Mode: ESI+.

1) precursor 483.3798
strong (>30%): 383.2916 [C24H40NaO2+] 483.3797 [C30H52NaO3+ precursor]
medium (5-30%): 465.3289
weak (<5%): 130.0268 182.1007 183.7880 193.8618 453.3659
Ion formula probably C30H52NaO3+. Retention 389 s.
Candidates for C30H52O3 [M+Na]+, with the chance of each: Protopanaxadiol, CC(C)=CCCC(C)(O)C1CCC2(C)C1C(O)CC1C3(C)CCC(O)C(C)(C)C3CCC12C, p=0.30; none of these, p=0.70

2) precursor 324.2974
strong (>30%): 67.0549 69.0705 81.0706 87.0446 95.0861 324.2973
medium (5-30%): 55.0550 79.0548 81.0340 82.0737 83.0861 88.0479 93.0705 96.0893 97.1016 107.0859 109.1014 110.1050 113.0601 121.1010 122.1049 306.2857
Composition C21H39O2+; not identified further. What was isolated is the M+1 isotope of that ion. Retention 389 s.

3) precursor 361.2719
strong (>30%): 121.1013 361.2704
medium (5-30%): 67.0550 81.0705 83.0862 85.0290 91.0548 93.0704 95.0862 105.0704 107.0862 109.1015 119.0858 133.1017 135.1171 171.1162 185.1325 199.1490 219.2110 245.2260 283.2419 301.2520
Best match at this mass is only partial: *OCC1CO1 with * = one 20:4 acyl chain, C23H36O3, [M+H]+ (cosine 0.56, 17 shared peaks). Ranked ion formulas (unconfirmed): C23H37O3+, score 0.49. Neutral losses: C2H4O2 to 301.2520. By mass alone: 135.1171 C10H15+, 133.1017 C10H13+, 121.1013 C9H13+, 119.0858 C9H11+, 109.1015 C8H13+, 107.0862 C8H11+, 105.0704 C8H9+, 95.0862 C7H11+, 93.0704 C7H9+, 91.0548 C7H7+, 85.0290 C4H5O2+, 83.0862 C6H11+, 81.0705 C6H9+, 67.0550 C5H7+. Retention 381 s.

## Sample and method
Organism or sample type: Homo sapiens
Acquired on: Q Exactive
Method: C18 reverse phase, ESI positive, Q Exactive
Material: feces
Extract: methanol-water (1:1)
Clinical group: rheumatoid arthritis
Treatment: anti-inflammatory diet
Time: visit T2
Title: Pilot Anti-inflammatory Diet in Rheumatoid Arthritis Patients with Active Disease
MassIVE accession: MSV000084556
